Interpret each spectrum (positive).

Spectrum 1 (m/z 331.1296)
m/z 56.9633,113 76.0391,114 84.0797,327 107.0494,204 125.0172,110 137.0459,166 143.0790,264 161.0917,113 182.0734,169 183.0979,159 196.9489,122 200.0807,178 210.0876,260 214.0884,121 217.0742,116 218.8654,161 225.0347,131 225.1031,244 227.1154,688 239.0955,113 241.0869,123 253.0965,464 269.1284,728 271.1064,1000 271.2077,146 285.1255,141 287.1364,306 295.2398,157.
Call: By mass alone: 161.0917 C6H13N2O3+, 137.0459 C5H5N4O+, 107.0494 C7H7O+, 76.0391 C2H6NO2+.

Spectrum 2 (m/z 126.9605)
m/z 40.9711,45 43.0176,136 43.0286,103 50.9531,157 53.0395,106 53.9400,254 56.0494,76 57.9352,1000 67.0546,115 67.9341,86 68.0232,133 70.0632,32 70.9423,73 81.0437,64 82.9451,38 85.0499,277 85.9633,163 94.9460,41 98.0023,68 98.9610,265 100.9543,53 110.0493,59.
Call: Likely inorganic or metal-containing ion.

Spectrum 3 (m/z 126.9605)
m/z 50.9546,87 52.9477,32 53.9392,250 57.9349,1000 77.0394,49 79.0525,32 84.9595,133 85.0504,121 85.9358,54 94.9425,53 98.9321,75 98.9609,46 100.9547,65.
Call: Likely inorganic or metal-containing ion.

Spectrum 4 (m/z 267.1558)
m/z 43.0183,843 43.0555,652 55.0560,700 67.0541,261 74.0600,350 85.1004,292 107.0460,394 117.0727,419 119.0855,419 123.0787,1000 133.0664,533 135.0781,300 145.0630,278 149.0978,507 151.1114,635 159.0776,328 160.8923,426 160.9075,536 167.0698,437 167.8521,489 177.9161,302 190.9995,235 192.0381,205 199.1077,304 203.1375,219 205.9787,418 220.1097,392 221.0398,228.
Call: By mass alone: 74.0600 C3H8NO+, 67.0541 C5H7+, 43.0183 C2H3O+.

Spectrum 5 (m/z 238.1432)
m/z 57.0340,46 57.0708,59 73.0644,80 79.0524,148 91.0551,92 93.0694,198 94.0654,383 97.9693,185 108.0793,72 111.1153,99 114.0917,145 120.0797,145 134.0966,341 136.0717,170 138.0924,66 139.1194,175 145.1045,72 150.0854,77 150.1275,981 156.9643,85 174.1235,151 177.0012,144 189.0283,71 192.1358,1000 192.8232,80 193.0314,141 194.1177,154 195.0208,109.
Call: By mass alone: 150.1275 C10H16N+, 134.0966 C9H12N+, 94.0654 C6H8N+, 93.0694 C7H9+, 73.0644 C4H9O+.

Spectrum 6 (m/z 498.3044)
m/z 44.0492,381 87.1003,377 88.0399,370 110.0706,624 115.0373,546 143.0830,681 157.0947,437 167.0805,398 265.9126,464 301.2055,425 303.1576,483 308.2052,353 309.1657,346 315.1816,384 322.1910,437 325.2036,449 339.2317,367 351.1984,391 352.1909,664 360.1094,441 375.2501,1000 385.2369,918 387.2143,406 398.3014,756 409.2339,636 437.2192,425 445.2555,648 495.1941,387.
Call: By mass alone: 44.0492 C2H6N+.

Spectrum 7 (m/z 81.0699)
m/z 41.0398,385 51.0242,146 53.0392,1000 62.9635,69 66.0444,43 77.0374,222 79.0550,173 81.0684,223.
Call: Best ion formula, uncertain: C6H9+. Possibly formed in the source.
Annotated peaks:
  53.0392: C4H5+

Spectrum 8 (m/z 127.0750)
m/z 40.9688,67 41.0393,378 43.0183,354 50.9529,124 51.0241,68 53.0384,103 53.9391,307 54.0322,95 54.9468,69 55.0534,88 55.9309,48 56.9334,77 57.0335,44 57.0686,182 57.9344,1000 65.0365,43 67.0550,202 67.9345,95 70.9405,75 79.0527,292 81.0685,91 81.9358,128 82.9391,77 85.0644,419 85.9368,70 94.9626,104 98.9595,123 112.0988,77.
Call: Best ion formula, uncertain: C7H11O2+. Much of the strong signal is not assigned to this ion.

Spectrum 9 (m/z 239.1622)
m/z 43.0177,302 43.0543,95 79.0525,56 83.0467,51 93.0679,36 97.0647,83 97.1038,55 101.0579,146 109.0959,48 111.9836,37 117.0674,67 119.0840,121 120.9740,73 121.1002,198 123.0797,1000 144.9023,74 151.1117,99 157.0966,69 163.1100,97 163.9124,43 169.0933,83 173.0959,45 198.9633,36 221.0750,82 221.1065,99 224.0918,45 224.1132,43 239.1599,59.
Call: By mass alone: 151.1117 C10H15O+, 97.0647 C6H9O+, 43.0543 C3H7+, 43.0177 C2H3O+.

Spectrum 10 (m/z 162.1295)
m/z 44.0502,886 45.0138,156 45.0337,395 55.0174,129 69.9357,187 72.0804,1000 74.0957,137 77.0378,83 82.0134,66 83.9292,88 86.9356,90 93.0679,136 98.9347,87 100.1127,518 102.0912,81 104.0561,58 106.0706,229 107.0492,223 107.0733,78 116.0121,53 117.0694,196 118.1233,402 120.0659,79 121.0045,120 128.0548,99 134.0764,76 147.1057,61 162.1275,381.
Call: By mass alone: 72.0804 C4H10N+.

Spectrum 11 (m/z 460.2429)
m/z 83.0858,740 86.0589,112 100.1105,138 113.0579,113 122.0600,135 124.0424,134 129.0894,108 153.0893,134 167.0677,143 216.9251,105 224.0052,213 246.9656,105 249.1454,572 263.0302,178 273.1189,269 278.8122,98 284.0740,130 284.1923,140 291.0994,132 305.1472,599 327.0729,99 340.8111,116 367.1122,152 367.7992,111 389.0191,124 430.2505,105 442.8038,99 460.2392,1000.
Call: By mass alone: 122.0600 C7H8NO+, 83.0858 C6H11+.

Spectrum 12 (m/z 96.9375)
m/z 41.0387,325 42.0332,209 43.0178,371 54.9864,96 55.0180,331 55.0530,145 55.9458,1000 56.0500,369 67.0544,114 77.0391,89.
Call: Unassigned.

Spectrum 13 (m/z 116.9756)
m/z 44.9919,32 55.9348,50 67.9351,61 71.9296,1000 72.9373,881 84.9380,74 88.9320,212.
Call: Likely inorganic or metal-containing ion.

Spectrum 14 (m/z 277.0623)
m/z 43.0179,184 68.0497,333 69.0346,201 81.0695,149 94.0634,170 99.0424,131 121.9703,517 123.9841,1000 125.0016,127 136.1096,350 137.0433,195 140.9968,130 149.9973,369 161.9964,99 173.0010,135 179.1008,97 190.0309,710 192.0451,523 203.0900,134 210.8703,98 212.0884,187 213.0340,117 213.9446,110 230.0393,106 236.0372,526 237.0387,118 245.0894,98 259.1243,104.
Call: By mass alone: 81.0695 C6H9+, 68.0497 C4H6N+, 43.0179 C2H3O+.

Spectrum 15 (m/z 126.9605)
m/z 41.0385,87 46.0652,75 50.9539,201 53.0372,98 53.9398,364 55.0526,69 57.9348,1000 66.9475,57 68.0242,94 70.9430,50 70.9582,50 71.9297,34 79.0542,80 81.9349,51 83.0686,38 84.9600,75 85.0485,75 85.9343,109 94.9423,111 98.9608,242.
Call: Likely inorganic or metal-containing ion.

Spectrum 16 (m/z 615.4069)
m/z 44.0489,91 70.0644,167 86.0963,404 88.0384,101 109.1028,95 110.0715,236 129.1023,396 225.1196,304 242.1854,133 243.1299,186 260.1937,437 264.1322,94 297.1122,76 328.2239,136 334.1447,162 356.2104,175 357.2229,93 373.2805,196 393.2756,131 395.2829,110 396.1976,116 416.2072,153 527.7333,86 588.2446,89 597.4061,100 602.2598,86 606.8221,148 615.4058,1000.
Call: By mass alone: 129.1023 C6H13N2O+, 110.0715 C5H8N3+, 86.0963 C5H12N+. Often a marker: 110.0715 (histidine immonium), 86.0963 (leucine or isoleucine immonium); isomers are possible.

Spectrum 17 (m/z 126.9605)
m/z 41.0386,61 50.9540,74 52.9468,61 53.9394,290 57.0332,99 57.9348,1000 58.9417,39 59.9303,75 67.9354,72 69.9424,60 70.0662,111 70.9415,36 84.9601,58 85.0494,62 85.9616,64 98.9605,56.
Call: Likely inorganic or metal-containing ion.

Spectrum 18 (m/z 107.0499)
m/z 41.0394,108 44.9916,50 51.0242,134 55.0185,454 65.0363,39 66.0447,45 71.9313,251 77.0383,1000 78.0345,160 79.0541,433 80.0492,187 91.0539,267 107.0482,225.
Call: Best ion formula, uncertain: C7H7O+.
Annotated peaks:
  41.0394: C3H5+
  55.0185: C3H3O+
  77.0383: C6H5+
  79.0541: C6H7+
  107.0482: C7H7O+ precursor

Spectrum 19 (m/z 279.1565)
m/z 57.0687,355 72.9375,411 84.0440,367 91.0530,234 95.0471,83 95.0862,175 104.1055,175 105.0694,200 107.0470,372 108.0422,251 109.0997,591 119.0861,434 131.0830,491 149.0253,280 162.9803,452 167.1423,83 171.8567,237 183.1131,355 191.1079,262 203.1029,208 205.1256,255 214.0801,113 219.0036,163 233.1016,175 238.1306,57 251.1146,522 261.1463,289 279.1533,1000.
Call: Precursor loses H2O to 261.1463. By mass alone: 167.1423 C11H19O+, 84.0440 C4H6NO+. Often a marker: 84.0440 (glutamate or glutamine fragment); isomers are possible.

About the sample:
Species: Homo sapiens
Acquired on: 6545 Q-TOF LC/MS
Project: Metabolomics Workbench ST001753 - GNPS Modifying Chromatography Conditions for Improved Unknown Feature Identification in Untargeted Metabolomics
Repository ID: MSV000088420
